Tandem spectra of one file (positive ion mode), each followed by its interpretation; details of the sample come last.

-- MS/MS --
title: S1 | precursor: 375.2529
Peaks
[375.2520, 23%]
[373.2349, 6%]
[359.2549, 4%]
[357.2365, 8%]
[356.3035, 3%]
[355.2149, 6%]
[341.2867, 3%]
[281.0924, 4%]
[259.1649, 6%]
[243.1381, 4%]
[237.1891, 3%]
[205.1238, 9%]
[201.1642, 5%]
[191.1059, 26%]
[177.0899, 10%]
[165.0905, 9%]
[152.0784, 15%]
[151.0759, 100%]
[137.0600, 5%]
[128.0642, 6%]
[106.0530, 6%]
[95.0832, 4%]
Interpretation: C23H35O4+; most likely C23H34O4 as [M+H]+. No structure assigned. Estimated probability 0.82. It comes off at 7.6 min.
Assigned peaks: 137.0600 C8H9O2+; 151.0759 C9H11O2+; 165.0905 C10H13O2+; 191.1059 C12H15O2+; 201.1642 C15H21+; 375.2520 C23H35O4+ (precursor)

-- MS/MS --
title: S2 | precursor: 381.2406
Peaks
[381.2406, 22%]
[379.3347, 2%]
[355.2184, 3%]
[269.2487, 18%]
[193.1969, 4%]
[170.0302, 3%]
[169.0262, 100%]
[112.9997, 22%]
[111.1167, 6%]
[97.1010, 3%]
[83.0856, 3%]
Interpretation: Small ions: 111.1167 C8H15+. Tentative formulas, best first: C18H38O6P+ 0.22. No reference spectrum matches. It comes off at 7.6 min.

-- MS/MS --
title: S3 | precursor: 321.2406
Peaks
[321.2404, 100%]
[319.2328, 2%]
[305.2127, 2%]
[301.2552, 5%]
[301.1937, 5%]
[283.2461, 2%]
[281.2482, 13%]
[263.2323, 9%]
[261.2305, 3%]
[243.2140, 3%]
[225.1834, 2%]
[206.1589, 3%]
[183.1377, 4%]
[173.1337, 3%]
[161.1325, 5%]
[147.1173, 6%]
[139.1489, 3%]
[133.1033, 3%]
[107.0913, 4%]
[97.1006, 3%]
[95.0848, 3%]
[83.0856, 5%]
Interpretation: Small ions: 161.1325 C12H17+, 97.1006 C7H13+, 83.0856 C6H11+. Formula: undetermined. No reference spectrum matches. It comes off at 7.6 min.

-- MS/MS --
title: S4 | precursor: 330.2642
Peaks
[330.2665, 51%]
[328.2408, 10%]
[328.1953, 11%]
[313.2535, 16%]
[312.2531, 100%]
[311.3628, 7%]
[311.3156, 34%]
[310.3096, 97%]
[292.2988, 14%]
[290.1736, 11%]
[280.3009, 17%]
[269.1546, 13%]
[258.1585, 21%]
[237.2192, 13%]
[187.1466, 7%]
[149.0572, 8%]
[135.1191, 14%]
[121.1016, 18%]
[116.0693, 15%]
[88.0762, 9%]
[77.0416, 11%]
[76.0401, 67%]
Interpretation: Losses from the precursor: H2O to 312.2531. Small ions: 121.1016 C9H13+, 88.0762 C4H10NO+. Formula: undetermined. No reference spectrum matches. It comes off at 7.6 min.

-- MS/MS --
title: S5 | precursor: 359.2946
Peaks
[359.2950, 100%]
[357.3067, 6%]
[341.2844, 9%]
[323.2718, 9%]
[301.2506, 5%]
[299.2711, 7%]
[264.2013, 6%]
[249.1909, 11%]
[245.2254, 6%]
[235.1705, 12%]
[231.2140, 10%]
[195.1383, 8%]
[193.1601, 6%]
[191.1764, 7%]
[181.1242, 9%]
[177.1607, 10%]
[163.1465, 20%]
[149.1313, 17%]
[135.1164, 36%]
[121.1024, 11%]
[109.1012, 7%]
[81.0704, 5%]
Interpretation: The ion is C24H39O2+. It comes off at 7.6 min.

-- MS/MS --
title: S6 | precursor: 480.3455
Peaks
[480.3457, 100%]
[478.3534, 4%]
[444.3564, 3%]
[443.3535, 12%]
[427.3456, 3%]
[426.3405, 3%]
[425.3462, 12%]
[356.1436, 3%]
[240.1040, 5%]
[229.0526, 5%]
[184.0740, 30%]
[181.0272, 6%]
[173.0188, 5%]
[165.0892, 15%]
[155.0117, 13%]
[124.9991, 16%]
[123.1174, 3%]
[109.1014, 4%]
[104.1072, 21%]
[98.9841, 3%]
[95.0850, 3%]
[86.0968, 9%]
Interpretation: Probably LPC O-16:1, C24H50NO6P, as [M+H]+. Estimated probability 0.75. It comes off at 7.6 min.
Assigned peaks: 86.0968 C5H12N+; 95.0850 C7H11+; 98.9841 H4O4P+; 104.1072 C5H14NO+; 109.1014 C8H13+; 123.1174 C9H15+; 124.9991 C2H6O4P+; 184.0740 C5H15NO4P+; 480.3457 C24H51NO6P+ (precursor)

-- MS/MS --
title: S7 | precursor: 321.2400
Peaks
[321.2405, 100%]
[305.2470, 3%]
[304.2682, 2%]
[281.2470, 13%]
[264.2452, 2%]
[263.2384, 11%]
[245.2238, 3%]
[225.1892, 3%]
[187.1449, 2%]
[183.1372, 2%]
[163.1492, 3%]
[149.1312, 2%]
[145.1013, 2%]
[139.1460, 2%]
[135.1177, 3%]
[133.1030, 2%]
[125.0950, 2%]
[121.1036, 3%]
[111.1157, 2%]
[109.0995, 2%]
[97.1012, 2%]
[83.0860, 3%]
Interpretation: Tentative composition C18H34NaO3+. It comes off at 7.6 min.

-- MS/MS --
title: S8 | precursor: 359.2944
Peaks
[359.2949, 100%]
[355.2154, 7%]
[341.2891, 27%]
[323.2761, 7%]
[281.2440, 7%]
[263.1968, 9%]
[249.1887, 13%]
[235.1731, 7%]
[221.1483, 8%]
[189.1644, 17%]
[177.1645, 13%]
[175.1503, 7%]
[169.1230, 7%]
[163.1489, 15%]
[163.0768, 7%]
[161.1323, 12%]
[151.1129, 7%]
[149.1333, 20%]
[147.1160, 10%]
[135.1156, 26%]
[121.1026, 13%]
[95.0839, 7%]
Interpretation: The ion is C24H39O2+. It comes off at 7.6 min.

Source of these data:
Source: Mus musculus
Instrument: Bruker impact HD (Q-TOF)
Time: embryonic day 17.5
Material: cecum
Dataset: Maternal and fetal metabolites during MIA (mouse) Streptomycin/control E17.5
